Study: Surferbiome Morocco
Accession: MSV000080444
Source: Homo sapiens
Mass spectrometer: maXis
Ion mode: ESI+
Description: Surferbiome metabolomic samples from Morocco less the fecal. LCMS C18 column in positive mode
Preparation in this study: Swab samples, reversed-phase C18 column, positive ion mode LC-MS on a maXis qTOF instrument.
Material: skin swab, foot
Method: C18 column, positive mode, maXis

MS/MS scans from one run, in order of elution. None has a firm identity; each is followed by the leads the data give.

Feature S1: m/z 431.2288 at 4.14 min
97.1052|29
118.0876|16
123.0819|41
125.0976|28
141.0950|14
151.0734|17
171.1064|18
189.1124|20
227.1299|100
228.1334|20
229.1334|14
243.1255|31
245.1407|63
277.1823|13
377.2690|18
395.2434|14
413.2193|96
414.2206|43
Likely formula C21H34O9 ([M+H]+, ion C21H35O9+).
Peaks: 413.2193 C21H33O8+ loss of H2O; 277.1823 C17H25O3+ loss of C4H10O6; 245.1407 C12H21O5+ loss of C9H14O4; 243.1255 C12H19O5+ loss of C9H16O4; 227.1299 C12H19O4+; 189.1124 C9H17O4+; 125.0976 C8H13O+; 123.0819 C8H11O+

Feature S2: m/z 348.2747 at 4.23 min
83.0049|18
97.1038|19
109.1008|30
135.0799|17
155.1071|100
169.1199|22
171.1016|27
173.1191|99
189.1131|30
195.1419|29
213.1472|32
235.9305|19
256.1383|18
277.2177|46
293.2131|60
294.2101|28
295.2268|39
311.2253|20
Tentative composition C18H38NO5+.

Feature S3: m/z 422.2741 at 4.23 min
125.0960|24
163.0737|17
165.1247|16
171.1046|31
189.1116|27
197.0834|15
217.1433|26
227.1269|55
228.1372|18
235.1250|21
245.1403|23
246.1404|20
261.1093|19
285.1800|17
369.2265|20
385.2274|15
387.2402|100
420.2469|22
Tentative composition C21H38F2NO5+. A better scan would help confirm this.
Peaks: 387.2402 C21H33F2O4+ loss of H2O + NH3; 369.2265 C21H31F2O3+ loss of 2 H2O + NH3; 245.1403 C12H21O5+ loss of C9H17F2N; 189.1116 C10H15F2O+; 171.1046 C9H15O3+; 125.0960 C8H13O+

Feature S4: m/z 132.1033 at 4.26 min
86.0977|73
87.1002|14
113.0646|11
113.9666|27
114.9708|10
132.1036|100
Likely formula C6H13NO2 ([M+H]+, ion C6H14NO2+). A better scan would help confirm this.
Peaks: 132.1036 C6H14NO2+ precursor; 86.0977 C5H12N+ loss of CH2O2
Candidates for C6H13NO2 [M+H]+, with the chance of each: Isoleucine, CCC(C)C(N)C(=O)O (23%); Leucine, CC(C)CC(N)C(=O)O (5%); not listed (72%)

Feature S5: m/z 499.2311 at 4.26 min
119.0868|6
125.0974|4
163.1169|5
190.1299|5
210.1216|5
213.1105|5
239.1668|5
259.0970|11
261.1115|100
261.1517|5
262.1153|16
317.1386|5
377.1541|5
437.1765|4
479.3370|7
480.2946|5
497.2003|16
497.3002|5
Tentative composition C26H36NaO8+. This ion alone may not settle the call.
Peaks: 261.1517 C16H21O3+; 261.1115 C13H18NaO4+; 239.1668 C14H23O3+; 213.1105 C9H18NaO4+; 125.0974 C8H13O+; 119.0868 C9H11+

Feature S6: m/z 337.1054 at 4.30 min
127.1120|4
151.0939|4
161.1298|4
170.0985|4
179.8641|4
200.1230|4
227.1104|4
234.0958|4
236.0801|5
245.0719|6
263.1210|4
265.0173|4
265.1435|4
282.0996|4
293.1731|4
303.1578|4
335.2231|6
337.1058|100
The ion is C18H18NaO5+. This ion alone may not settle the call.

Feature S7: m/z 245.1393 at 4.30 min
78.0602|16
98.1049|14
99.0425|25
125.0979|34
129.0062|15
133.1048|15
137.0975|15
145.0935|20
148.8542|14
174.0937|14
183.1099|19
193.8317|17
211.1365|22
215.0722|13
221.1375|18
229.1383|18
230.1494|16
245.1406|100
No formula scored well. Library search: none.

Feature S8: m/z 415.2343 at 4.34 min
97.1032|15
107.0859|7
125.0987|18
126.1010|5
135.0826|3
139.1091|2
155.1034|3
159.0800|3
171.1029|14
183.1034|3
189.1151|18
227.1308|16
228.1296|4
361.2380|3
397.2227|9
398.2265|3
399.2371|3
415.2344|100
Tentative composition C21H35O8+. Possibly formed in the source.
Peaks: 415.2344 C21H35O8+ precursor; 397.2227 C21H33O7+ loss of H2O; 227.1308 C12H19O4+ loss of C9H16O4; 189.1151 C9H17O4+; 183.1034 C10H15O3+; 171.1029 C9H15O3+; 135.0826 C9H11O+; 125.0987 C8H13O+; 107.0859 C8H11+; 97.1032 C7H13+

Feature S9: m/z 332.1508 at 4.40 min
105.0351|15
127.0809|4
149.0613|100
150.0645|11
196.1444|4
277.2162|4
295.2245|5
[M+NH4]+ of C18H18O5, probably Diethylene glycol dibenzoate, O=C(OCCOCCOC(=O)c1ccccc1)c1ccccc1. A better scan would help confirm this.
Peaks: 149.0613 C9H9O2+ (piece *CCOC(=O)c1ccccc1); 105.0351 C7H5O+ benzoyl
Candidates for C18H18O5 [M+NH4]+, with the chance of each: Diethylene glycol dibenzoate, O=C(OCCOCCOC(=O)c1ccccc1)c1ccccc1 (72%); not listed (28%)

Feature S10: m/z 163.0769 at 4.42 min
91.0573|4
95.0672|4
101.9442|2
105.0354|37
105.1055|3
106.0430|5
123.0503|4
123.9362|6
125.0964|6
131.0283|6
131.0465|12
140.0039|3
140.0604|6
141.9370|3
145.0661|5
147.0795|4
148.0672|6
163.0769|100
Likely formula C10H10O2 ([M+H]+, ion C10H11O2+).

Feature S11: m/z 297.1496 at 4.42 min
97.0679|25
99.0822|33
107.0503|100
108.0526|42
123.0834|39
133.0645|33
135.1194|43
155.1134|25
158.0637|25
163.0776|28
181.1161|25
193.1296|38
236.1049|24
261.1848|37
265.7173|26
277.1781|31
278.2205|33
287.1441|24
Tentative composition C19H21O3+. A better scan would help confirm this. Some main peaks are unassigned, so the spectrum may be mixed.

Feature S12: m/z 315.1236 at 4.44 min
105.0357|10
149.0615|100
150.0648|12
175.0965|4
[M+H]+ of C18H18O5; probably Diethylene glycol dibenzoate, O=C(OCCOCCOC(=O)c1ccccc1)c1ccccc1 or a near isomer.
Peaks: 149.0615 C9H9O2+ loss of C9H10O3; 105.0357 C7H5O+
Candidates for C18H18O5 [M+H]+, with the chance of each: Diethylene glycol dibenzoate, O=C(OCCOCCOC(=O)c1ccccc1)c1ccccc1 (40%); not listed (60%)

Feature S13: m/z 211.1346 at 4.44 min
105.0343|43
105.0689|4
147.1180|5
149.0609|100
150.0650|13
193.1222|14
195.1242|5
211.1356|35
The ion is C12H19O3+. A better scan would help confirm this.
Peaks: 211.1356 C12H19O3+ precursor; 193.1222 C12H17O2+ loss of H2O; 149.0609 C9H9O2+ loss of C3H10O; 147.1180 C11H15+ loss of CH2O2 + H2O; 105.0343 C7H5O+ loss of C5H14O2

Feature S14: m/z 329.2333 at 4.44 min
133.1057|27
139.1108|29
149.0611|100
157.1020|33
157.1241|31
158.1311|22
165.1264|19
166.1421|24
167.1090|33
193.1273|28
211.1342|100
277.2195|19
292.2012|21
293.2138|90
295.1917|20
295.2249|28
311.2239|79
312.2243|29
Tentative composition C18H33O5+.
Peaks: 311.2239 C18H31O4+ loss of H2O; 295.1917 C17H27O4+ loss of CH6O; 293.2138 C18H29O3+ loss of 2 H2O; 211.1342 C12H19O3+ loss of C6H14O2; 167.1090 C10H15O2+ loss of C8H18O3; 157.1241 C9H17O2+ loss of C9H16O3; 157.1020 C12H13+ loss of C6H20O5; 149.0611 C9H9O2+ loss of C9H24O3

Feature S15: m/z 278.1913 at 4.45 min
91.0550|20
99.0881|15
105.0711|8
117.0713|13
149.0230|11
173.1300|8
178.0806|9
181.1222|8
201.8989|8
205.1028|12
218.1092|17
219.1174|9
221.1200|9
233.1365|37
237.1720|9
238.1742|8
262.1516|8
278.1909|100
The ion is C20H24N+.

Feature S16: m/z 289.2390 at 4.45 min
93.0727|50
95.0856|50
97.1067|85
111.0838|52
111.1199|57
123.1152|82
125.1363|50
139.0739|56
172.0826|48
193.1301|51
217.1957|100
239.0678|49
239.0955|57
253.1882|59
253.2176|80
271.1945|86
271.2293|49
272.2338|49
Tentative composition C16H33O4+. Some main peaks are unassigned, so the spectrum may be mixed.

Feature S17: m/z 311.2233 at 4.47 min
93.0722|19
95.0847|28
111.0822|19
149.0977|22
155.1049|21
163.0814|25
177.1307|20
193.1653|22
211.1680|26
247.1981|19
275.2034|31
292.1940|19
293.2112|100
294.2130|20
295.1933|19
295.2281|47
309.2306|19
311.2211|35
The ion is C18H31O4+.

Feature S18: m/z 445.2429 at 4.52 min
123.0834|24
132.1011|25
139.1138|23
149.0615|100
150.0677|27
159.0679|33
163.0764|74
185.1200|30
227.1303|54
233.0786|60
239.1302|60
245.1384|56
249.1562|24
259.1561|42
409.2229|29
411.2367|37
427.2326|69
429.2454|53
Neutral losses: H2O to 427.2326, 2 H2O to 409.2229. No formula scored well. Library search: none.

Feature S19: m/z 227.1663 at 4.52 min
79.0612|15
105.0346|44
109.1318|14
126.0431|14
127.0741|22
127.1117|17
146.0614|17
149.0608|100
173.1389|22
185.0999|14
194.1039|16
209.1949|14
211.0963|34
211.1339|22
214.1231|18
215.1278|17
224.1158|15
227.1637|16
Tentative composition C13H23O3+. Some main peaks are unassigned, so the spectrum may be mixed.

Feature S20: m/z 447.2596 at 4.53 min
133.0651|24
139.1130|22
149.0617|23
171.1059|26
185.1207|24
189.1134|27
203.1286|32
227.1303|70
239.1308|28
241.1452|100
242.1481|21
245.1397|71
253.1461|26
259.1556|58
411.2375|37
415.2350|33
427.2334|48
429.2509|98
Tentative composition C22H39O9+. A better scan would help confirm this.
Peaks: 429.2509 C22H37O8+ loss of H2O; 415.2350 C21H35O8+ loss of CH4O; 411.2375 C22H35O7+ loss of 2 H2O; 259.1556 C13H23O5+ loss of C9H16O4; 253.1461 C14H21O4+ loss of C8H18O5; 245.1397 C12H21O5+; 241.1452 C13H21O4+; 239.1308 C13H19O4+; 227.1303 C12H19O4+; 203.1286 C10H19O4+; 189.1134 C9H17O4+; 185.1207 C10H17O3+; 149.0617 C9H9O2+; 139.1130 C9H15O+; 133.0651 C9H9O+

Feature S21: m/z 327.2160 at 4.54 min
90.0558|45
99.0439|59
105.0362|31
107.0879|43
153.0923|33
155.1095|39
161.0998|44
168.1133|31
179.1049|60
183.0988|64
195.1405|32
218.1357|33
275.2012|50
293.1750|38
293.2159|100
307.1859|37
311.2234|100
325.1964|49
Tentative composition C18H31O5+. A better scan would help confirm this.

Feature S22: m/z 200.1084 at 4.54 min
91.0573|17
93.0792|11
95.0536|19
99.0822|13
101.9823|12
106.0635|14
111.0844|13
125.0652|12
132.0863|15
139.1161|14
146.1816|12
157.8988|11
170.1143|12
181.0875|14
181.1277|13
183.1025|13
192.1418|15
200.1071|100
Tentative composition C13H14NO+. A better scan would help confirm this. Some main peaks are unassigned, so the spectrum may be mixed.

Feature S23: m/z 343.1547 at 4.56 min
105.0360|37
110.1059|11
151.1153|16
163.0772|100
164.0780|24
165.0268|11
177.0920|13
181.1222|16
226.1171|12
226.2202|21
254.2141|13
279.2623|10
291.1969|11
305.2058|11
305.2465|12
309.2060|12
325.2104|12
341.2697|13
Tentatively Di(propylene glycol) dibenzoate, CC(COCC(C)OC(=O)c1ccccc1)OC(=O)c1ccccc1 or a related isomer (C20H22O5, [M+H]+).

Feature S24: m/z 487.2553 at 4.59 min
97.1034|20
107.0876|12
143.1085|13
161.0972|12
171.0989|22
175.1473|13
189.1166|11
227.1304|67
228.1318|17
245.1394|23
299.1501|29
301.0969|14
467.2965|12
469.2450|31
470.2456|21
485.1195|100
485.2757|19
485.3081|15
Neutral losses: H2O to 469.2450. Small ions: 107.0876 C8H11+, 97.1034 C7H13+. No formula scored well. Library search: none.

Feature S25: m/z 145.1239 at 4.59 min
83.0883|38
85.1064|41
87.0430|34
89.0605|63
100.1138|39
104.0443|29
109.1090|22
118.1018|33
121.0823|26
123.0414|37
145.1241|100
Tentative composition C8H17O2+. Some main peaks are unassigned, so the spectrum may be mixed.
